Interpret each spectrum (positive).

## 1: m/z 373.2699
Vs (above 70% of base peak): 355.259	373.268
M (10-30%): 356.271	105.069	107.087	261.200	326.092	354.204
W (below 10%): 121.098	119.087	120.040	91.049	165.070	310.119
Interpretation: Ion formula C24H37O3+; adduct and structure open. A better scan would help confirm this. Confidence 0.97. Retention 981 s.
Fragment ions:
  373.268: precursor
  355.259: C24H35O2+ (H2O lost)
  165.070: C13H9+
  119.087: C9H11+
  105.069: C8H9+

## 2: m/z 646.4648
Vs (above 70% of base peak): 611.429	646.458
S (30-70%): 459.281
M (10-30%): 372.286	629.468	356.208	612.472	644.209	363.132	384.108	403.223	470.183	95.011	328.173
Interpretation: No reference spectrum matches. No confident formula. Mass differences fit H2S to 612.472, H2O + NH3 to 611.429. Retention 986 s.

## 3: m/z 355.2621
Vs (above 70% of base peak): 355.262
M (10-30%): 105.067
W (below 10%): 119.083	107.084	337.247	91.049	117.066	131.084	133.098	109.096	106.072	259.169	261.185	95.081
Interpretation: Best ion formula, uncertain: C24H35O2+. Retention 990 s.

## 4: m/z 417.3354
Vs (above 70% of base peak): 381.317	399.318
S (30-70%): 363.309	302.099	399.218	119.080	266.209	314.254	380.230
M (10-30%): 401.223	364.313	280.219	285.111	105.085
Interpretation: Best ion formula, uncertain: C27H45O3+. Some main peaks are unassigned, so the spectrum may be mixed. Retention 1001 s.

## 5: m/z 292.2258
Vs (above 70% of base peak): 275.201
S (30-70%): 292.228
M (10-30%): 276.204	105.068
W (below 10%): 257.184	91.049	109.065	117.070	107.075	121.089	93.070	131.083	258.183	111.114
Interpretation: Best ion formula, uncertain: C18H30NO2+. Confidence 0.90. Retention 1006 s.
Fragment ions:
  292.228: precursor
  275.201: C18H27O2+ (NH3 lost)
  258.183: C17H24NO+ (CH6O lost)
  131.083: C10H11+
  117.070: C9H9+
  109.065: C7H9O+
  105.068: C8H9+
  93.070: C7H9+

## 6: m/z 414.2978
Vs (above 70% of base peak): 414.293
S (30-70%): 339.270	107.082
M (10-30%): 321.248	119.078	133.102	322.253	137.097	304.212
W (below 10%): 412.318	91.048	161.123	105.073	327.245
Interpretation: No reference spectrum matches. No confident formula. Small ions: 137.097 C9H13O+. Retention 1009 s.

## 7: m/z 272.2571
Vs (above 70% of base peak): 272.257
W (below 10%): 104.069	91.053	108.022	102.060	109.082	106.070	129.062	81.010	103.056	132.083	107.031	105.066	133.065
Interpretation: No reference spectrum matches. Ranked ion formulas (unconfirmed): C16H34NO2+ (score 0.11, explains 30%). Small ions: 104.069 C4H10NO2+. Retention 1017 s.

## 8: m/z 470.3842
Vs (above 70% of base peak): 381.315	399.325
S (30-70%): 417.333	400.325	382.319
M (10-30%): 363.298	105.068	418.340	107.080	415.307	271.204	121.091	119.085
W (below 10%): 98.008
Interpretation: Best ion formula, uncertain: C27H52NO5+. Class: Steroids and steroid derivatives. Confidence 0.72. Retention 1024 s.
Fragment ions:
  417.333: C27H45O3+ (2 H2O + NH3 lost)
  399.325: C27H43O2+ (H9NO3 lost)
  381.315: C27H41O+ (H11NO4 lost)
  119.085: C9H11+
  105.068: C8H9+

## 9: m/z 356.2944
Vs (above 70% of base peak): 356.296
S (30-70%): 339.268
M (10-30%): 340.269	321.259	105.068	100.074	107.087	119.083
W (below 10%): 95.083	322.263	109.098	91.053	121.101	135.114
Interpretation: Best ion formula, uncertain: C24H38NO+. Confidence 0.75. Retention 1026 s.
Fragment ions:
  356.296: precursor
  339.268: C24H35O+ (NH3 lost)
  321.259: C24H33+ (H2O + NH3 lost)
  121.101: C9H13+
  119.083: C9H11+
  105.068: C8H9+
  100.074: C5H10NO+
  91.053: C7H7+

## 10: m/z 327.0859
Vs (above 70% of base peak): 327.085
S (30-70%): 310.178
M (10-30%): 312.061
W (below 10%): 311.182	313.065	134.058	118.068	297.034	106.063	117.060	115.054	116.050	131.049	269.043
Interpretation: Best ion formula, uncertain: C18H15O6+. A better scan would help confirm this. Retention 1033 s.

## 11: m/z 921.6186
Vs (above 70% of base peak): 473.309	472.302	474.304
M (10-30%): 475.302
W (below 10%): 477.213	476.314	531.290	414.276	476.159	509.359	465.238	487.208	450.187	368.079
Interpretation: Best ion formula, uncertain: C52H86N2NaO10+. Confidence 0.89. Retention 1037 s.

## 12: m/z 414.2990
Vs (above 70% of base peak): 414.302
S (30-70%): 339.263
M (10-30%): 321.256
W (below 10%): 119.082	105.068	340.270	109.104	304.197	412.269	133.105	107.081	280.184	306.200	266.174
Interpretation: Ion formula C26H40NO3+; adduct and structure open. A better scan would help confirm this. Confidence 0.91. Retention 1040 s.
Structure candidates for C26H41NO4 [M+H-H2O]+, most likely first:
  17% CC(CCC(=O)NCC(=O)O)C1CCC2C3CC=C4CC(O)CCC4(C)C3CCC12C
  83% something else
Fragment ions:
  414.302: precursor
  339.263: C24H35O+ (C2H5NO2 lost)
  321.256: C24H33+ (C2H7NO3 lost)
  266.174: C15H24NO3+
  105.068: C8H9+

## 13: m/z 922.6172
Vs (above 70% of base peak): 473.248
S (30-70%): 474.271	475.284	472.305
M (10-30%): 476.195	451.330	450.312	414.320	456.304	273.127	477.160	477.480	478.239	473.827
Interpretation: Best ion formula, uncertain: C52H86N2NaO10+. What was isolated is the M+1 isotope of that ion. Confidence 0.54. Retention 1042 s.

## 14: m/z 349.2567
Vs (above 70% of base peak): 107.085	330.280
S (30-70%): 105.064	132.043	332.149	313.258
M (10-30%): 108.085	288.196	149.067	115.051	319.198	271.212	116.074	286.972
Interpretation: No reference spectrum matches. No confident formula. Small ions: 105.064 C3H9N2O2+. Retention 1044 s.

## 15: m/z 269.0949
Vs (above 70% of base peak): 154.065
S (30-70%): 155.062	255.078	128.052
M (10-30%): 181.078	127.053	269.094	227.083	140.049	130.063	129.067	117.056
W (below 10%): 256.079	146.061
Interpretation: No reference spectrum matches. Ranked ion formulas (unconfirmed): C12H17N2O3S+ (score 0.46, explains 96%). Mass differences fit C2H2O to 227.083. Retention 1059 s.

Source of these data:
Organism: Bacteria (unidentified marine isolate)
Acquired on: micrOTOF-Q II
Study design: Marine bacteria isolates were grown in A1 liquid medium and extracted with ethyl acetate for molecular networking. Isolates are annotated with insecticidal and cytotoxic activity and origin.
Sample: insecticidal activity class: C; material: bacterial culture extract; extract: ethyl acetate; medium: A1 liquid medium; method: C18 reverse phase, ESI positive, micrOTOF-Q II
Study: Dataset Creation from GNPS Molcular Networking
